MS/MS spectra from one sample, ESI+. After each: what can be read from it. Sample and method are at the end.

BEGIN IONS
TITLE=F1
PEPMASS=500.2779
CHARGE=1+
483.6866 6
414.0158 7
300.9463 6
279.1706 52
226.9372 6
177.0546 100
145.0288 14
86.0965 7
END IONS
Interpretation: Best ion formula, uncertain: C27H38N3O6+. Observed at 201 s.
Annotated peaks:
  86.0965: C5H12N+
  145.0288: C9H5O2+
  177.0546: C10H9O3+
  279.1706: C15H23N2O3+

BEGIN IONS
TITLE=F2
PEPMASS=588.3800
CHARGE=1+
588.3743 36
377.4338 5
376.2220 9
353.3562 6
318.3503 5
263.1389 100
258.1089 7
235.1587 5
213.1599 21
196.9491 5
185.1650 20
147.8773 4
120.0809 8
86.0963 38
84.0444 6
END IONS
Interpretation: By mass alone: 120.0809 C8H10N+, 86.0963 C5H12N+, 84.0444 C4H6NO+. Often a marker: 86.0963 (leucine or isoleucine immonium); isomers are possible. Observed at 203 s.

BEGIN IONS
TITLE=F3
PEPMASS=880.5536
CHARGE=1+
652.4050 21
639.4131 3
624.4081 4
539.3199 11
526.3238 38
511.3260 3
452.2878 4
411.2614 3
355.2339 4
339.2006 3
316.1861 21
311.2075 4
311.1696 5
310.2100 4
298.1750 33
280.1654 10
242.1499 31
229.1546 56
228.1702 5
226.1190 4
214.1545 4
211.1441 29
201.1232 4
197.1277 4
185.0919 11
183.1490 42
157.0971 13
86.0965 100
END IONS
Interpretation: Best ion formula, uncertain: C42H74N9O11+. Observed at 203 s.
Annotated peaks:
  86.0965: C5H12N+
  157.0971: C7H13N2O2+
  183.1490: C10H19N2O+
  185.0919: C8H13N2O3+
  197.1277: C10H17N2O2+
  201.1232: C9H17N2O3+
  211.1441: C11H19N2O2+
  226.1190: C10H16N3O3+
  228.1702: C11H22N3O2+
  229.1546: C11H21N2O3+
  242.1499: C11H20N3O3+
  280.1654: C14H22N3O3+
  311.1696: C13H27O8+

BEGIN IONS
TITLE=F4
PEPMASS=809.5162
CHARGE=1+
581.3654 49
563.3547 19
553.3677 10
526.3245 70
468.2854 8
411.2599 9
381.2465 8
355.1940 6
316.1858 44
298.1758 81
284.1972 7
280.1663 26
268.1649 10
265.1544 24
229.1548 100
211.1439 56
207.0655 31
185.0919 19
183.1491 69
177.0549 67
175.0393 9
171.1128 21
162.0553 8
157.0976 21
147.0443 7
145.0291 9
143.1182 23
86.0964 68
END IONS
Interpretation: Best ion formula, uncertain: C39H69N8O10+. Observed at 203 s.
Annotated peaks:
  86.0964: C5H12N+
  143.1182: C7H15N2O+
  145.0291: C9H5O2+
  147.0443: C9H7O2+
  157.0976: C7H13N2O2+
  162.0553: C9H8NO2+
  171.1128: C8H15N2O2+
  175.0393: C10H7O3+
  177.0549: C10H9O3+
  183.1491: C10H19N2O+
  185.0919: C8H13N2O3+
  211.1439: C11H19N2O2+
  229.1548: C11H21N2O3+
  265.1544: C14H21N2O3+
  268.1649: C13H22N3O3+
  280.1663: C14H22N3O3+
  284.1972: C14H26N3O3+
  316.1858: C14H26N3O5+
  468.2854: C27H38N3O4+
  526.3245: C25H44N5O7+

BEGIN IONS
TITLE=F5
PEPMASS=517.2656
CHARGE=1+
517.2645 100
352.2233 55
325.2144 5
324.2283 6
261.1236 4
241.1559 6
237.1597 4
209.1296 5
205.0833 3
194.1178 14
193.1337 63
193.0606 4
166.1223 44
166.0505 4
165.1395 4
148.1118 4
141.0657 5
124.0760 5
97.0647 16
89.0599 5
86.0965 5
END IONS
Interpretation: By mass alone: 165.1395 C10H17N2+, 148.1118 C10H14N+, 141.0657 C6H9N2O2+, 124.0760 C7H10NO+, 89.0599 C4H9O2+, 86.0965 C5H12N+. Observed at 204 s.

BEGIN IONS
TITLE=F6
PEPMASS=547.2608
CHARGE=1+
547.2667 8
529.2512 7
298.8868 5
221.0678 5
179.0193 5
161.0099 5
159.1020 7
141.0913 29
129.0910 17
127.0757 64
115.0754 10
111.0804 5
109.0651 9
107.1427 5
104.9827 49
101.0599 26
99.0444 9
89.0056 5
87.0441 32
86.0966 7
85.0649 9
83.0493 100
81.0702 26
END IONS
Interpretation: By mass alone: 159.1020 C8H15O3+, 141.0913 C8H13O2+, 127.0757 C7H11O2+, 109.0651 C7H9O+, 99.0444 C5H7O2+, 87.0441 C4H7O2+, 86.0966 C5H12N+, 81.0702 C6H9+. Tentative formulas, best first: C23H39N4O11+ (95% of fragment height). Observed at 205 s.

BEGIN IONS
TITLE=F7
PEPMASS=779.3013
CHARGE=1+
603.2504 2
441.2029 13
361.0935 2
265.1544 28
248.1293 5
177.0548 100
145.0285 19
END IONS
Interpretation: Ion C40H47N2O14+, likely [M+H]+ of C40H46N2O14; structure open. Likely class: Cinnamic acids and derivatives. A better scan would help confirm this. Observed at 206 s.
Annotated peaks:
  145.0285: C9H5O2+
  177.0548: C10H9O3+
  248.1293: C14H18NO3+
  265.1544: C14H21N2O3+
  441.2029: C24H29N2O6+

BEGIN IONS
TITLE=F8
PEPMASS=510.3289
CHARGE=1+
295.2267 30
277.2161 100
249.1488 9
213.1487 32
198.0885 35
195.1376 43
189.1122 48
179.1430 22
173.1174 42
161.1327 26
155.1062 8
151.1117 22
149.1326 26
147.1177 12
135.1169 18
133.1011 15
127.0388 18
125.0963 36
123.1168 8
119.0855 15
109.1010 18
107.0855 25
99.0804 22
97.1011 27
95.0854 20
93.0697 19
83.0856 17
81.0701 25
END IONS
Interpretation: By mass alone: 161.1327 C12H17+, 149.1326 C11H17+, 147.1177 C11H15+, 135.1169 C10H15+, 133.1011 C10H13+, 123.1168 C9H15+, 119.0855 C9H11+, 109.1010 C8H13+, 107.0855 C8H11+, 97.1011 C7H13+, 95.0854 C7H11+, 93.0697 C7H9+, 83.0856 C6H11+, 81.0701 C6H9+. Tentative formulas, best first: C24H48NO10+ (95% of fragment height). Observed at 207 s.

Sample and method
Organism: Zea mays, Bacillus subtilis
MS platform: Q-Exactive
Preparation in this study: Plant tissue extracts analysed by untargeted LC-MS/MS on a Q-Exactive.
Time: time point T3
Material: seed
Study: Corn Time Laps II
